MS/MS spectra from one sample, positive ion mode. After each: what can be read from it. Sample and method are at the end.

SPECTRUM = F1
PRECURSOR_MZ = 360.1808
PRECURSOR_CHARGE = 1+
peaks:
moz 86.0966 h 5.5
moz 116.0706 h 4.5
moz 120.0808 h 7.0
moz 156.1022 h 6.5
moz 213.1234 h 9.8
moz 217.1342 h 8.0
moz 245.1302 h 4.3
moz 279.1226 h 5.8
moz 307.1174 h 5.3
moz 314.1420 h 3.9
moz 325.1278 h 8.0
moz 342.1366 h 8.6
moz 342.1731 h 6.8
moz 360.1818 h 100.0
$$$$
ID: Composition C20H26NO5+; not identified further. A better scan would help confirm this. Eluted at 247 s.

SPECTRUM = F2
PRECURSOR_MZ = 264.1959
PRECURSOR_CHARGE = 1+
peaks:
moz 107.0478 h 23.4
moz 112.0743 h 2.1
moz 133.0647 h 18.0 assignment C9H9O+
moz 145.0648 h 4.8 assignment C10H9O+
moz 159.0805 h 6.0
moz 201.1273 h 18.2 assignment C14H17O+
moz 204.0650 h 6.1
moz 205.0863 h 9.6
moz 218.0798 h 4.0
moz 218.1178 h 2.5
moz 246.0752 h 9.1
moz 246.1118 h 5.9
moz 246.1853 h 97.0 assignment C16H24NO+
moz 264.1962 h 100.0 assignment precursor
$$$$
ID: Composition C16H26NO2+; not identified further. A better scan would help confirm this. Eluted at 250 s.

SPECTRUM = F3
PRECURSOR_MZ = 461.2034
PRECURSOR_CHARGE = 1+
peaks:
moz 86.0962 h 4.0 assignment C5H12N+
moz 99.0441 h 3.8 assignment C5H7O2+
moz 109.0645 h 3.0 assignment C7H9O+
moz 161.0954 h 3.2 assignment C11H13O+
moz 201.0910 h 3.3 assignment C13H13O2+
moz 229.1328 h 6.7 assignment C14H17N2O+
moz 253.1211 h 3.5 assignment C15H15N3O+•
moz 265.1212 h 3.8 assignment C16H15N3O+•
moz 345.1804 h 29.3 assignment C19H25N2O4+
moz 373.1750 h 5.6 assignment C20H25N2O5+
moz 443.1347 h 6.1
moz 443.1919 h 17.9 assignment C22H27N4O6+
moz 444.1797 h 12.0
moz 461.2013 h 100.0 assignment precursor
$$$$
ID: Tentative composition C22H29N4O7+. A better scan would help confirm this. Eluted at 253 s.

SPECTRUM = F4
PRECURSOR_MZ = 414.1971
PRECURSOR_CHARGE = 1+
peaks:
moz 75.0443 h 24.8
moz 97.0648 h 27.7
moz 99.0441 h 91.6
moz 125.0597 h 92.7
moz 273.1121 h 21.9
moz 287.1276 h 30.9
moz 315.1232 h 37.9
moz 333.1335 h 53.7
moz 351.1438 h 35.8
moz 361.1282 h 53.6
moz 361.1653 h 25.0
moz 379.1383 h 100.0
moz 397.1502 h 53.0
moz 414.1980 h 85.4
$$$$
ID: Fragments with one fitting formula: 125.0597 C7H9O2+, 99.0441 C5H7O2+, 97.0648 C6H9O+, 75.0443 C3H7O2+. No formula scored well. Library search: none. Eluted at 254 s.

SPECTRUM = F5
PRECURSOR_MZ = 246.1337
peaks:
moz 88.1121 h 5.8
moz 100.0393 h 9.6
moz 100.0757 h 8.9
moz 101.0425 h 5.0
moz 112.0393 h 4.4
moz 119.0854 h 5.0 assignment C9H11+
moz 147.0804 h 34.3 assignment C10H11O+
moz 165.0910 h 88.1 assignment C10H13O2+
moz 170.1175 h 27.4 assignment C9H16NO2+
moz 171.1210 h 100.0
moz 183.1016 h 7.5 assignment C10H15O3+
moz 193.0859 h 25.7 assignment C11H13O3+
moz 211.0964 h 55.5 assignment C11H15O4+
moz 228.0650 h 5.2
$$$$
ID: Tentative composition C11H20NO5+. Eluted at 255 s.

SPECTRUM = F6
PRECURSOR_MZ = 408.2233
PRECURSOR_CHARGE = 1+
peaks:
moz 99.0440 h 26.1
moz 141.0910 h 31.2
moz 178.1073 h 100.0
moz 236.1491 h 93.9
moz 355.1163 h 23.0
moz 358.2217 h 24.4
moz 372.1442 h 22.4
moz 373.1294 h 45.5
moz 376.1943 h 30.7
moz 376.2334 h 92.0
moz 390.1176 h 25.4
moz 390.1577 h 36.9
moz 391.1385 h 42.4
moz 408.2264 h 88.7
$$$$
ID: Fragments with one fitting formula: 141.0910 C8H13O2+, 99.0440 C5H7O2+. Formula candidates: C18H34NO9+ (54% of fragment height). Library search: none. Eluted at 255 s.

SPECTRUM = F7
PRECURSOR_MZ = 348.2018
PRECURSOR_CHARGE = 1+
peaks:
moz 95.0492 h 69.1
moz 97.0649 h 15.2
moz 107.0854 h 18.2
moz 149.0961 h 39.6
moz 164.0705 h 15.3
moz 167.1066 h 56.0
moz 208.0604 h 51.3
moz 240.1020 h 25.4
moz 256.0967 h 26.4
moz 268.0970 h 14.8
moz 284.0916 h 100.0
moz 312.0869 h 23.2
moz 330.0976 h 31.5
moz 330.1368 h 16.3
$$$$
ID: C16H30NO7+; most likely C16H26O7 as [M+NH4]+. No structure assigned. Eluted at 256 s.

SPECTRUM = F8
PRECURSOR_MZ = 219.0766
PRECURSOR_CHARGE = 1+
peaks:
moz 123.0803 h 1.3
moz 147.0552 h 45.7 assignment C8H7N2O+
moz 151.0752 h 2.1 assignment C9H11O2+
moz 160.0755 h 1.3
moz 163.0865 h 1.2
moz 191.1188 h 1.7
moz 219.0765 h 100.0 assignment precursor
$$$$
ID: Tentatively O=C(O)CCn1cnc2ccccc2c1=O or a related isomer (C11H10N2O3, [M+H]+). Class: Diazanaphthalenes. Eluted at 257 s.
Ranked candidates for C11H10N2O3 [M+H]+: 0.13 O=C(O)CCn1cnc2ccccc2c1=O; 0.87 none of these

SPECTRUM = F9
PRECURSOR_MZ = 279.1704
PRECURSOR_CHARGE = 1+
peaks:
moz 86.0965 h 3.4
moz 120.0807 h 100.0 assignment C8H10N+
moz 132.1018 h 2.9
moz 229.1336 h 15.6 assignment C14H17N2O+
moz 233.1654 h 2.1
moz 247.1439 h 3.8
moz 279.1703 h 20.8 assignment precursor
$$$$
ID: Tentatively H-Phe-Leu-OH, CC(C)CC(NC(=O)C(N)Cc1ccccc1)C(=O)O or a related isomer (C15H22N2O3, [M+H]+). Class: Carboxylic acids and derivatives. Eluted at 258 s.

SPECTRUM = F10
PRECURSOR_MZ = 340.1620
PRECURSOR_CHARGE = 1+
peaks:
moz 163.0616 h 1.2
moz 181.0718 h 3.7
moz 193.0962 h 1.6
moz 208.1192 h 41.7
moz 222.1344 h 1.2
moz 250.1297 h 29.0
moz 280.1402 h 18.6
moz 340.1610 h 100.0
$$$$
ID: Precursor loses C2H4O2 to 280.1402, C5H8O4 to 208.1192. No formula scored well. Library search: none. Eluted at 258 s.

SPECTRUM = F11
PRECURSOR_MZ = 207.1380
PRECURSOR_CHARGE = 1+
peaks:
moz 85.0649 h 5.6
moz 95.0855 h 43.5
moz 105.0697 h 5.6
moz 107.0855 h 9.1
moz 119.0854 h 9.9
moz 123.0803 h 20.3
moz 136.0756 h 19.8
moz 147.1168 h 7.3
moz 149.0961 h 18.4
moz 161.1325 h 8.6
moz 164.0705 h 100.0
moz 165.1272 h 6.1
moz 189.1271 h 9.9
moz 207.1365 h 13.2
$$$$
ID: Composition C13H19O2+; not identified further. Eluted at 259 s.

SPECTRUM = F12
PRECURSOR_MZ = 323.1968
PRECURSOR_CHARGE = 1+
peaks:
moz 83.0492 h 3.3 assignment C5H7O+
moz 95.0856 h 3.0 assignment C7H11+
moz 96.0807 h 3.1 assignment C6H10N+
moz 101.0597 h 3.7 assignment C5H9O2+
moz 109.0649 h 3.2 assignment C7H9O+
moz 119.0853 h 2.9 assignment C9H11+
moz 121.0645 h 3.2 assignment C8H9O+
moz 137.0600 h 3.0 assignment C8H9O2+
moz 196.1331 h 11.3 assignment C11H18NO2+
moz 291.1346 h 3.4
moz 305.1050 h 4.9
moz 305.1447 h 6.6
moz 305.2169 h 4.9
moz 323.1972 h 100.0 assignment precursor
$$$$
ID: Tentatively Perindoprilat, CCCC(NC(C)C(=O)N1C(C(=O)O)CC2CCCCC21)C(=O)O or a related isomer (C17H28N2O5, [M+H-H2O]+). Another ion of the same compound would help confirm this. Eluted at 262 s.

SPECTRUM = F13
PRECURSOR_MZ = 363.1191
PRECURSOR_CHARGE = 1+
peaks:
moz 243.0763 h 34.4 assignment C13H11N2O3+
moz 261.0871 h 24.9 assignment C13H13N2O4+
moz 285.0862 h 33.5 assignment C15H13N2O4+
moz 299.1303 h 17.1
moz 303.0972 h 100.0 assignment C15H15N2O5+
moz 313.0813 h 16.6 assignment C16H13N2O5+
moz 317.1413 h 21.7
moz 321.1075 h 26.6 assignment C15H17N2O6+
moz 331.0923 h 15.5 assignment C16H15N2O6+
moz 331.1288 h 26.7
moz 345.1045 h 25.4
moz 345.1387 h 37.5
moz 345.1784 h 20.4
moz 363.1153 h 36.3 assignment precursor
$$$$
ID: Tentative composition C17H19N2O7+. Eluted at 262 s.

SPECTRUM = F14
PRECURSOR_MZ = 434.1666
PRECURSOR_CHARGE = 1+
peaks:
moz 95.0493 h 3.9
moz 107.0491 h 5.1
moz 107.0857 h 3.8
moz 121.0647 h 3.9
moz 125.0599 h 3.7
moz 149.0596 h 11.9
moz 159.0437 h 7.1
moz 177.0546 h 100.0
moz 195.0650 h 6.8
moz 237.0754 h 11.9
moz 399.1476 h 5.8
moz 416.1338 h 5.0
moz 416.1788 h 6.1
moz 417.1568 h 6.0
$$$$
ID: Formula candidates: C18H28NO11+ (82% of fragment height). If right, neutral C18H24O11, [M+NH4]+. Assuming C18H28NO11+: fragment formulas: 237.0754 C12H13O5+, 195.0650 C10H11O4+, 177.0546 C10H9O3+, 159.0437 C10H7O2+, 149.0596 C9H9O2+, 107.0491 C7H7O+. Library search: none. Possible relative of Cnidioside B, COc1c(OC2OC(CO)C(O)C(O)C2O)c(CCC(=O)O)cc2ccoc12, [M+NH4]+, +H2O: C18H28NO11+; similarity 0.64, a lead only. Eluted at 263 s.

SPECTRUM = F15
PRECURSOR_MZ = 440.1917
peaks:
moz 271.1326 h 22.6 assignment C17H19O3+
moz 313.1436 h 31.6 assignment C19H21O4+
moz 341.1386 h 47.4 assignment C20H21O5+
moz 359.1113 h 35.0 assignment C19H19O7+
moz 359.1488 h 59.5 assignment C20H23O6+
moz 369.1337 h 22.9 assignment C21H21O6+
moz 377.1192 h 53.4
moz 377.1651 h 34.4
moz 387.1047 h 22.6
moz 387.1443 h 68.2 assignment C21H23O7+
moz 405.1167 h 64.4
moz 405.1609 h 100.0
moz 423.1235 h 37.0
moz 423.1738 h 64.1
$$$$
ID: C21H30NO9+; most likely C21H26O9 as [M+NH4]+. No structure assigned. Eluted at 265 s.

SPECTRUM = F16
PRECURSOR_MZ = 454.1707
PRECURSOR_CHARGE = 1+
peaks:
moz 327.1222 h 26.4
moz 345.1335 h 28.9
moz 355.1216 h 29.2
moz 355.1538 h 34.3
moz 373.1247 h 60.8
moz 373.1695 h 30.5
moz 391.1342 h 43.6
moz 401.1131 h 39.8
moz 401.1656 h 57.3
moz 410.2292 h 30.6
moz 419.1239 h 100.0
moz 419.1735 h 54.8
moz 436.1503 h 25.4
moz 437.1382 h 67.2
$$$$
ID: No formula scored well. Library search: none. Eluted at 265 s.

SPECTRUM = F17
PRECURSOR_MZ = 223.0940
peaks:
moz 107.0855 h 18.7 assignment C8H11+
moz 121.1010 h 16.8
moz 125.0597 h 21.0 assignment C7H9O2+
moz 135.0805 h 13.9
moz 145.1011 h 16.0
moz 149.0961 h 15.2 assignment C10H13O+
moz 161.0960 h 21.7
moz 163.0753 h 14.5 assignment C10H11O2+
moz 163.1116 h 89.6
moz 165.0909 h 31.1 assignment C10H13O2+
moz 167.0701 h 49.2 assignment C9H11O3+
moz 177.0905 h 20.0
moz 205.1212 h 34.9
moz 223.0933 h 100.0 assignment precursor
$$$$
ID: C10H16NaO4+; most likely C10H16O4 as [M+Na]+. No structure assigned. Eluted at 266 s.

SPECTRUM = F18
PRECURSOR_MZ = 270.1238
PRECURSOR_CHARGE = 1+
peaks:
moz 94.0652 h 6.6 assignment C6H8N+
moz 131.0604 h 14.6 assignment C8H7N2+
moz 132.0766 h 11.0 assignment C4H10N3O2+
moz 139.1115 h 4.0
moz 177.0660 h 10.5 assignment C9H9N2O2+
moz 195.0916 h 77.3 assignment C13H11N2+
moz 198.0549 h 4.2 assignment C12H8NO2+
moz 207.1019 h 3.0
moz 210.1119 h 4.8
moz 216.0655 h 3.5
moz 234.0762 h 5.5
moz 235.0963 h 5.2
moz 253.1061 h 3.7
moz 270.1235 h 100.0 assignment precursor
$$$$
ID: [M+H]+ of C15H15N3O2; best candidate, uncertain: 2-(dianilinomethylideneamino)acetic acid, O=C(O)CN=C(Nc1ccccc1)Nc1ccccc1. Class: Benzene and substituted derivatives. Eluted at 266 s.
Ranked candidates for C15H15N3O2 [M+H]+: 0.63 2-(dianilinomethylideneamino)acetic acid, O=C(O)CN=C(Nc1ccccc1)Nc1ccccc1; 0.37 none of these

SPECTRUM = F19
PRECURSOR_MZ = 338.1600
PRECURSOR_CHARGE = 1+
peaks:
moz 154.0499 h 81.5 assignment C7H8NO3+
moz 168.0653 h 87.6 assignment C8H10NO3+
moz 182.0813 h 33.2 assignment C9H12NO3+
moz 195.1136 h 34.3
moz 216.1030 h 34.1
moz 230.1167 h 33.4 assignment C14H16NO2+
moz 274.1458 h 27.2
moz 276.1584 h 48.6 assignment C16H22NO3+
moz 292.1554 h 62.6
moz 294.1703 h 90.8 assignment C16H24NO4+
moz 320.1508 h 100.0
moz 320.1908 h 29.1
moz 321.1019 h 38.1
moz 321.1411 h 32.6
$$$$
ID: C17H24NO6+; most likely C17H23NO6 as [M+H]+. No structure assigned. Eluted at 267 s.

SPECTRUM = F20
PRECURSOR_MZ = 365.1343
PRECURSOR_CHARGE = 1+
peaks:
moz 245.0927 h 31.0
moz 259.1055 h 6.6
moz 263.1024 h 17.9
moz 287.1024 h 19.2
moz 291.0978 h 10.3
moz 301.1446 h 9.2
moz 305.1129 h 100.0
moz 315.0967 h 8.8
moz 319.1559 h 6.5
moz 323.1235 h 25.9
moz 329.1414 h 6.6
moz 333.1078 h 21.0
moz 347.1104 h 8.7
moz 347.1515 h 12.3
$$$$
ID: Precursor loses CH4O to 333.1078, C2H2O to 323.1235, C2H4O2 to 305.1129. Formula candidates: C17H21N2O7+ (70% of fragment height). If right, neutral C17H20N2O7, [M+H]+. Assuming C17H21N2O7+: fragment formulas: 333.1078 C16H17N2O6+, 323.1235 C15H19N2O6+, 315.0967 C16H15N2O5+, 305.1129 C15H17N2O5+, 291.0978 C14H15N2O5+, 287.1024 C15H15N2O4+, 263.1024 C13H15N2O4+, 245.0927 C13H13N2O3+. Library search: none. Eluted at 269 s.

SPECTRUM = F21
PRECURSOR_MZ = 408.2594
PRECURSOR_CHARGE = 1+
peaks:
moz 81.0699 h 5.7 assignment C6H9+
moz 144.1018 h 4.8 assignment C7H14NO2+
moz 236.1493 h 45.0 assignment C10H22NO5+
moz 239.1045 h 7.9
moz 327.1223 h 5.9
moz 344.2083 h 9.2
moz 345.1339 h 6.9
moz 355.1180 h 5.0
moz 358.2224 h 18.5 assignment C18H32NO6+
moz 373.1257 h 10.4
moz 373.1730 h 5.6
moz 376.2327 h 100.0 assignment C18H34NO7+
moz 390.1599 h 10.4
moz 391.1361 h 10.4
$$$$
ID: Tentative composition C19H38NO8+. Eluted at 270 s.

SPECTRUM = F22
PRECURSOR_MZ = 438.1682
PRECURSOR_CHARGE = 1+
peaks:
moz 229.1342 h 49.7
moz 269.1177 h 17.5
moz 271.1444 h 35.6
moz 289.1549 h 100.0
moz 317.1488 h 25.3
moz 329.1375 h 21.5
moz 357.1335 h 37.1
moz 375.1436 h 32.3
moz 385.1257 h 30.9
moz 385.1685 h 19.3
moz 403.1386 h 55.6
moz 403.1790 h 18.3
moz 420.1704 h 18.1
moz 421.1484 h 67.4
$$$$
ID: No formula scored well. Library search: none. Eluted at 271 s.

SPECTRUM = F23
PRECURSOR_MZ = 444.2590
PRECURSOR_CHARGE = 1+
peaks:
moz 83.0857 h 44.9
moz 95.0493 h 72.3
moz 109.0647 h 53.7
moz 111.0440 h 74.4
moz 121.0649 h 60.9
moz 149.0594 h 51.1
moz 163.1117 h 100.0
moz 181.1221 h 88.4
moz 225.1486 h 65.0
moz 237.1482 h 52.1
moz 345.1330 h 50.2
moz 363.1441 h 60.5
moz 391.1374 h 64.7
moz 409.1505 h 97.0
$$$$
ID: Fragments with one fitting formula: 163.1117 C11H15O+, 121.0649 C8H9O+, 111.0440 C6H7O2+, 109.0647 C7H9O+, 95.0493 C6H7O+, 83.0857 C6H11+. No formula scored well. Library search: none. Eluted at 273 s.

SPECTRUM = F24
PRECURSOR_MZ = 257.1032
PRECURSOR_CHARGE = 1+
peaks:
moz 133.1010 h 0.8
moz 148.0755 h 3.6 assignment C9H10NO+
moz 151.0753 h 0.8
moz 159.0915 h 1.0
moz 165.0913 h 0.9
moz 171.0792 h 1.0
moz 179.1067 h 1.1
moz 186.1025 h 34.3 assignment C11H12N3+
moz 193.1224 h 1.2
moz 214.0974 h 20.9 assignment C12H12N3O+
moz 221.1176 h 1.2
moz 239.1028 h 5.5
moz 239.1212 h 1.5
moz 257.1035 h 100.0 assignment precursor
$$$$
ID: Likely Lumiflavin, Cc1cc2nc3c(O)nc(=O)nc-3n(C)c2cc1C (C13H12N4O2, [M+H]+). Class: Pteridines and derivatives. Eluted at 274 s.
Ranked candidates for C13H12N4O2 [M+H]+: 0.80 Lumiflavin, Cc1cc2nc3c(O)nc(=O)nc-3n(C)c2cc1C; 0.20 none of these

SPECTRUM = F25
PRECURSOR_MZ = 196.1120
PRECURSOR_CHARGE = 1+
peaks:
moz 94.0651 h 1.6 assignment C6H8N+
moz 108.0807 h 14.6 assignment C7H10N+
moz 136.0756 h 3.4
moz 150.0910 h 1.5
moz 154.0498 h 1.3
moz 154.0860 h 2.4
moz 168.1017 h 1.3
moz 178.0491 h 0.8
moz 181.0885 h 4.1 assignment C13H11N+•
moz 194.0962 h 0.6
moz 196.1121 h 100.0 assignment precursor
$$$$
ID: Tentative composition C14H14N+. Eluted at 274 s.
Ranked candidates for C14H13N [M+H]+: 0.19 Cc1cccc(C=Cc2ccccc2)n1; 0.81 none of these

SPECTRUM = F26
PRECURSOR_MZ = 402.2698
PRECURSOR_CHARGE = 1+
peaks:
moz 89.0597 h 98.9 assignment C4H9O2+
moz 103.0753 h 100.0 assignment C5H11O2+
moz 109.0646 h 27.7 assignment C7H9O+
moz 127.0758 h 28.5 assignment C7H11O2+
moz 143.0702 h 43.8 assignment C7H11O3+
moz 145.0858 h 48.0 assignment C7H13O3+
moz 177.1122 h 65.5 assignment C8H17O4+
moz 191.1282 h 27.2 assignment C9H19O4+
moz 321.1333 h 45.2
moz 339.1435 h 45.3
moz 349.1276 h 55.6
moz 367.1380 h 75.8
moz 384.1473 h 43.0
moz 385.2413 h 50.8
$$$$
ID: C17H40NO9+; most likely C17H36O9 as [M+NH4]+. No structure assigned. Eluted at 274 s.

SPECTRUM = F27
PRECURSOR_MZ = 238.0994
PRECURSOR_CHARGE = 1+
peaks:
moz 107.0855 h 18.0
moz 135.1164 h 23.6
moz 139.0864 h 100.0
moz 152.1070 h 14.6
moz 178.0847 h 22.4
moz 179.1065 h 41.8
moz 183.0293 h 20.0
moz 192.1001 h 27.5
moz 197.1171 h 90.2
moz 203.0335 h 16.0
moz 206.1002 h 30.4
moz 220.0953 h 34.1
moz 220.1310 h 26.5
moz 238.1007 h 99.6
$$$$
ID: Composition C13H17ClNO+; not identified further. A better scan would help confirm this. Eluted at 278 s.

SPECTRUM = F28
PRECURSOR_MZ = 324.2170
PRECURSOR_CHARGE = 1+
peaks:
moz 121.0646 h 11.9 assignment C8H9O+
moz 151.0755 h 6.3 assignment C9H11O2+
moz 177.0905 h 6.0 assignment C11H13O2+
moz 215.1064 h 11.5
moz 229.1222 h 9.1 assignment C15H17O2+
moz 261.1127 h 8.7
moz 289.1070 h 12.8
moz 289.1429 h 7.9
moz 292.1182 h 7.3
moz 292.1904 h 100.0 assignment C17H26NO3+
moz 306.1364 h 17.4
moz 307.1177 h 14.0
moz 307.1553 h 8.5
moz 309.1097 h 9.2
$$$$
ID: Tentative composition C18H30NO4+. Eluted at 280 s.

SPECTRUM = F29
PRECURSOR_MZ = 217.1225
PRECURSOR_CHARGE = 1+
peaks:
moz 81.0700 h 14.7 assignment C6H9+
moz 83.0491 h 15.0 assignment C5H7O+
moz 95.0855 h 16.9 assignment C7H11+
moz 101.0597 h 15.6 assignment C5H9O2+
moz 107.0854 h 15.6 assignment C8H11+
moz 111.0440 h 64.3 assignment C6H7O2+
moz 129.0546 h 24.4
moz 145.1011 h 14.6 assignment C11H13+
moz 147.0804 h 20.9 assignment C10H11O+
moz 155.0702 h 100.0
moz 171.0800 h 14.5 assignment C12H11O+
moz 171.1165 h 16.2 assignment C13H15+
moz 173.0809 h 90.2
moz 175.0751 h 52.6 assignment C11H11O2+
$$$$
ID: Tentative composition C14H17O2+. May be an in-source fragment. Eluted at 280 s.

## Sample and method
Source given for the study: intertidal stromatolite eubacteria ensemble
Acquired on: Q Exactive
Site: S8
Material: pool water (dissolved organic matter)
Extract: methanol (100%)
Method: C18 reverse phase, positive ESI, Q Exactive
Setting: stromatolite barrage pool
Title: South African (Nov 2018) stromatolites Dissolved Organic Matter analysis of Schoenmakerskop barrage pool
